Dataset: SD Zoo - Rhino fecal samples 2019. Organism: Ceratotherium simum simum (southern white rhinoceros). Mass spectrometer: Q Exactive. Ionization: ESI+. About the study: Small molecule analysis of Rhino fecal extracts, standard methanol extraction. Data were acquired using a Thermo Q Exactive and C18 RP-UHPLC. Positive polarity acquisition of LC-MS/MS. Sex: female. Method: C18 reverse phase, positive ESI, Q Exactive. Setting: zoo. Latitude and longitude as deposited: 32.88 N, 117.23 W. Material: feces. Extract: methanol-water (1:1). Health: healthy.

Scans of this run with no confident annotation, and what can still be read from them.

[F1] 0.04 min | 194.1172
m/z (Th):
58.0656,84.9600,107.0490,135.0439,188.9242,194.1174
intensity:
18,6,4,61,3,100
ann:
C3H8N+ loss of C8H8O2,-,C7H7O+ loss of C4H9NO,C8H7O2+ loss of C3H9N,-,C11H16NO2+ (precursor)
Assignment: [M]+ of C11H16NO2; best candidate, uncertain: (4-carboxyphenyl)methyl-trimethylazanium, C[N+](C)(C)Cc1ccc(C(=O)O)cc1. Confidence 0.57.
Possible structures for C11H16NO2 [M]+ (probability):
  (4-carboxyphenyl)methyl-trimethylazanium, C[N+](C)(C)Cc1ccc(C(=O)O)cc1: 0.57
  (3-carboxyphenyl)methyl-trimethylazanium, C[N+](C)(C)Cc1cccc(C(=O)O)c1: 0.06
  none of these: 0.37

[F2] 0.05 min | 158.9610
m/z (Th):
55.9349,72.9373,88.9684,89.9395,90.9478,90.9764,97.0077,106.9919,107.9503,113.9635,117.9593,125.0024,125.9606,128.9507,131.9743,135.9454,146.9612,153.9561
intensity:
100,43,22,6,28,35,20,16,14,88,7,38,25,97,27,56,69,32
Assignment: Reads as inorganic or metal-containing ion. Confidence 0.80.

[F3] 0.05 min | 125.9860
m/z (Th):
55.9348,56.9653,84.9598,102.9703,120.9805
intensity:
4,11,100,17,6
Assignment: Probably not a sample metabolite as such: calcium adduct ion, CaC3H4NO2+. Confidence 0.65.

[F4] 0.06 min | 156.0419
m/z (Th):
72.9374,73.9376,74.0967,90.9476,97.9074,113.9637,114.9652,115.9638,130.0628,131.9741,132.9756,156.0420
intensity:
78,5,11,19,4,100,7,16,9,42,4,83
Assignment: Reads as inorganic or metal-containing ion. A better scan would help confirm this. Confidence 0.78.

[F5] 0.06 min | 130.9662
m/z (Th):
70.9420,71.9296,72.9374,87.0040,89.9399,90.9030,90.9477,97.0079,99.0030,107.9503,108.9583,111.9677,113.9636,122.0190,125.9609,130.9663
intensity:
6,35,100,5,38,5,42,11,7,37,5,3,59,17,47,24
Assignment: Reads as inorganic or metal-containing ion. Confidence 0.80.

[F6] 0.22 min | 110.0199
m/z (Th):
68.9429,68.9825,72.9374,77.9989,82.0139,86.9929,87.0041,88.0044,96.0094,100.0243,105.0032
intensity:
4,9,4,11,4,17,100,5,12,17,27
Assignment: Probably not a sample metabolite as such: magnesium adduct ion, MgC2H4N3O+. Confidence 0.65.

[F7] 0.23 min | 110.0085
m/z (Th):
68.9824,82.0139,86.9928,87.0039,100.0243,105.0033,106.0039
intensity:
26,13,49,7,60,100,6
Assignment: Probably not a sample metabolite as such: magnesium adduct ion, MgC3H4NO2+. Confidence 0.96.

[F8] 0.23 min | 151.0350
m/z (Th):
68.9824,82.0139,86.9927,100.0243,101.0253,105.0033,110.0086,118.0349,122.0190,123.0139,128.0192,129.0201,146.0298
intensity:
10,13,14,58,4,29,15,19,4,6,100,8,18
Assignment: Probably not a sample metabolite as such: magnesium adduct ion, MgC5H7N2O2+. Confidence 0.79.

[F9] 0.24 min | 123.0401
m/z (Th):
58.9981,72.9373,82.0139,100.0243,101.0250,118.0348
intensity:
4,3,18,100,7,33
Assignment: Probably not a sample metabolite as such: magnesium adduct ion, MgC4H7N2O+. Confidence 0.89.

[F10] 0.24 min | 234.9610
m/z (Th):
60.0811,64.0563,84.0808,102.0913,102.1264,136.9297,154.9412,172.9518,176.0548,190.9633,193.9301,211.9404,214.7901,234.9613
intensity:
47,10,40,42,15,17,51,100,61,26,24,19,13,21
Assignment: Reads as inorganic or metal-containing ion. A better scan would help confirm this. Confidence 0.78.

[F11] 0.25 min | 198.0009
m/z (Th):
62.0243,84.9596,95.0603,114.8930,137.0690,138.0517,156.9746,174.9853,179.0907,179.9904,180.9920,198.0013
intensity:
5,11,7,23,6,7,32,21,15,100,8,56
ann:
CH4NO2+ loss of C4HNaO4,-,-,-,-,-,C3H2NaO6+ loss of C2H3N,-,-,C5H3NNaO5+ loss of H2O,-,C5H5NNaO6+ (precursor)
Assignment: C5H5NNaO6+; most likely C5H5NO6 as [M+Na]+. No structure assigned. Confidence 0.71.
Possible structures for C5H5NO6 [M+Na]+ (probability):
  N=C(C(=O)O)C(C(=O)O)C(=O)O (in silico): 0.11
  O=C1NC(=O)C(O)(O)C(O)=C1O (in silico): 0.04
  none of these: 0.85

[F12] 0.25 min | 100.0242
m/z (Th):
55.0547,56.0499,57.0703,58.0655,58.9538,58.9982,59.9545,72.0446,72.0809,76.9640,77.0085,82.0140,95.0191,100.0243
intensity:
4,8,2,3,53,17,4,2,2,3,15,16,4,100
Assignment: Probably not a sample metabolite as such: magnesium adduct ion, MgC2H6NO2+. Confidence 0.74.

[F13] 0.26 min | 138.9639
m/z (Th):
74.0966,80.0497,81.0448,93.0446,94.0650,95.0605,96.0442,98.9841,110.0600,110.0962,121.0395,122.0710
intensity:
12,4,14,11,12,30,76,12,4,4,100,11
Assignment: Unknown.

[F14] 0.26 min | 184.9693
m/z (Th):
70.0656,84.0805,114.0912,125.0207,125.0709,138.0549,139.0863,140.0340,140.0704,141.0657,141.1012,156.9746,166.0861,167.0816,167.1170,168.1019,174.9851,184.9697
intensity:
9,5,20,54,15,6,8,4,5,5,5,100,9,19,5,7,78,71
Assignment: Reads as inorganic or metal-containing ion. A better scan would help confirm this. Confidence 0.78.

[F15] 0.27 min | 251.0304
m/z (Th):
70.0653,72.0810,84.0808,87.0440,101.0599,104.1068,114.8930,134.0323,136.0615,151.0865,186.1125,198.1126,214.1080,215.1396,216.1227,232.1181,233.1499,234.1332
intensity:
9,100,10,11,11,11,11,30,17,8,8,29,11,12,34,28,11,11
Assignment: Small ions: 101.0599 C5H9O2+, 87.0440 C4H7O2+.

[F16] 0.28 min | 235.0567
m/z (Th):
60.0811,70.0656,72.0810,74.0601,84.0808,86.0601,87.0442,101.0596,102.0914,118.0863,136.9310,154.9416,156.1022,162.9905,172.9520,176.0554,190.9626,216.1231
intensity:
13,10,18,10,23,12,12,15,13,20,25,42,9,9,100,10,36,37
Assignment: Small ions: 101.0596 C5H9O2+, 87.0442 C4H7O2+, 74.0601 C3H8NO+.

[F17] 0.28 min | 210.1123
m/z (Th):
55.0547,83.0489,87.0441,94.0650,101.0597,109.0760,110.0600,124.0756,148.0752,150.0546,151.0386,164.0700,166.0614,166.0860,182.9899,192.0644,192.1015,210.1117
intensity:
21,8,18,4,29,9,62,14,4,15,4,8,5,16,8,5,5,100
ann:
C4H7+ loss of C7H9NO3,C5H7O+ loss of C6H9NO2,C4H7O2+ loss of C7H9NO,C6H8N+ loss of C5H8O3,C5H9O2+ loss of C6H7NO,-,C6H8NO+ loss of C5H8O2,C7H10NO+ loss of C4H6O2,C9H10NO+ loss of C2H6O2,C8H8NO2+ loss of C3H8O,C8H7O3+ loss of C3H9N,C9H10NO2+ loss of C2H6O,-,C9H12NO2+ loss of C2H4O,-,-,C11H14NO2+ loss of H2O,C11H16NO3+ (precursor)
Assignment: C11H16NO3+; most likely C11H15NO3 as [M+H]+. No structure assigned. Confidence 0.79.

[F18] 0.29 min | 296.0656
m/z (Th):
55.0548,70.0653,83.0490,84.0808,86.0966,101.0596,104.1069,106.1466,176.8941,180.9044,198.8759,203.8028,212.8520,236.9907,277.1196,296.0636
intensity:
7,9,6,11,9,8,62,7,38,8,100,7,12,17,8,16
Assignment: The ion is C8H20KNO6P+. A better scan would help confirm this.

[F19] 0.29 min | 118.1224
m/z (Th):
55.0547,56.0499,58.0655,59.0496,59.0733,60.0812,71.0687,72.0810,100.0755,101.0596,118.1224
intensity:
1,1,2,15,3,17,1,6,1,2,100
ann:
C4H7+ loss of C2H9NO,C3H6N+ loss of C3H10O,C3H8N+ loss of C3H8O,C3H7O+ loss of C3H9N,-,C3H10N+ loss of C3H6O,-,C4H10N+ loss of C2H6O,-,-,C6H16NO+ (precursor)
Assignment: [M]+ of C6H16NO; best candidate, uncertain: 2-methylcholine, CC(O)C[N+](C)(C)C. Confidence 0.65.
Possible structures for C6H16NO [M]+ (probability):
  2-methylcholine, CC(O)C[N+](C)(C)C: 0.65
  3-hydroxypropyl(trimethyl)azanium, C[N+](C)(C)CCCO: 0.07
  none of these: 0.28

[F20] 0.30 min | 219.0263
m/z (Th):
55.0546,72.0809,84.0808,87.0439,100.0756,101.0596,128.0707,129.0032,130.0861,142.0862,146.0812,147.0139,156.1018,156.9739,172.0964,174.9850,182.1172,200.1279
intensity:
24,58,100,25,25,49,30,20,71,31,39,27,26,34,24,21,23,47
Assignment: No annotation.

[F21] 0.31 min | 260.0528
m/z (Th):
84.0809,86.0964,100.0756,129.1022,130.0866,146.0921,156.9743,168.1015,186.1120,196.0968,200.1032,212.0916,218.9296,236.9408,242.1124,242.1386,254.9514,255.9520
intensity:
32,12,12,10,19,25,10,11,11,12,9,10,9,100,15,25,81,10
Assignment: Tentative composition C6H15NO8P+. This spectrum alone may not be enough to confirm it.

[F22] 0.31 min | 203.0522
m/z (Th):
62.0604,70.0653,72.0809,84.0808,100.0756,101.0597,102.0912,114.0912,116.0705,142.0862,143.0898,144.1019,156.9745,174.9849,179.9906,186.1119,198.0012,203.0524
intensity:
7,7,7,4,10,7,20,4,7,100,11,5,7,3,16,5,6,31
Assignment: Tentative composition C6H12NaO6+. A better scan would help confirm this.

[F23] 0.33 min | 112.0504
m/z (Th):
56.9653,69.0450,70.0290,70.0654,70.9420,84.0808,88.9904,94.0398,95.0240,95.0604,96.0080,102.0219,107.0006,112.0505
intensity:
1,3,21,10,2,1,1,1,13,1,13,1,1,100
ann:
-,C3H5N2+ loss of HNCO,C3H4NO+ loss of CH2N2,-,-,-,-,C4H4N3+ loss of H2O,C4H3N2O+ loss of NH3,-,-,-,-,C4H6N3O+ (precursor)
Assignment: [M+H]+ of C4H5N3O, probably Cytosine, N=c1ccnc(O)[nH]1. Confidence 0.72.
Possible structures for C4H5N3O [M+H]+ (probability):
  Cytosine, N=c1ccnc(O)[nH]1: 0.72
  Isocytosine, Nc1nc(=O)cc[nH]1: 0.04
  none of these: 0.24

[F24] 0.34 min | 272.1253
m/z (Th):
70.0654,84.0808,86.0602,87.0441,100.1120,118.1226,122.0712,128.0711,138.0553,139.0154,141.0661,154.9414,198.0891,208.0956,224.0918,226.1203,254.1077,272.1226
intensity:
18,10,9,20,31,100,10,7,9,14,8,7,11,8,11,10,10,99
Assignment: Mass differences fit CH2O2 to 226.1203. Small ions: 141.0661 C6H9N2O2+, 138.0553 C7H8NO2+, 128.0711 C6H10NO2+, 122.0712 C6H8N3+, 118.1226 C6H16NO+, 100.1120 C6H14N+, 87.0441 C4H7O2+, 86.0602 C4H8NO+, 84.0808 C5H10N+, 70.0654 C4H8N+. Commonly read as 70.0654 (proline immonium), though other structures fit. Ranked ion formulas (unconfirmed): C9H23NO6P+ (65% of fragment height).

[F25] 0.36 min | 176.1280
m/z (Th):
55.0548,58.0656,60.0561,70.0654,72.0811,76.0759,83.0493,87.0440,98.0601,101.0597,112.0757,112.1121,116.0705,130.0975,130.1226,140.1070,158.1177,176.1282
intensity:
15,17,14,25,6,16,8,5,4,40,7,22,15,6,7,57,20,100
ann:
C4H7+ loss of C4H11NO3,C3H8N+ loss of C5H10O3,-,C4H8N+ loss of C4H10O3,C4H10N+ loss of C4H8O3,C3H10NO+ loss of C5H8O2,C5H7O+ loss of C3H11NO2,C4H7O2+ loss of C4H11NO,C5H8NO+ loss of C3H10O2,C5H9O2+ loss of C3H9NO,C6H10NO+ loss of C2H8O2,C7H14N+ loss of CH2O2 + H2O,C5H10NO2+ loss of C3H8O,-,C7H16NO+ loss of CH2O2,C8H14NO+ loss of 2 H2O,C8H16NO2+ loss of H2O,C8H18NO3+ (precursor)
Assignment: [M+H]+ of C8H17NO3; best candidate, uncertain: 5-(2-hydroxypropylamino)pentanoic acid, CC(O)CNCCCCC(=O)O. Confidence 0.61.
Possible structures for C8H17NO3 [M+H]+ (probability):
  5-(2-hydroxypropylamino)pentanoic acid, CC(O)CNCCCCC(=O)O: 0.61
  5-(3-hydroxypropylamino)pentanoic acid, O=C(O)CCCCNCCCO: 0.09
  none of these: 0.30
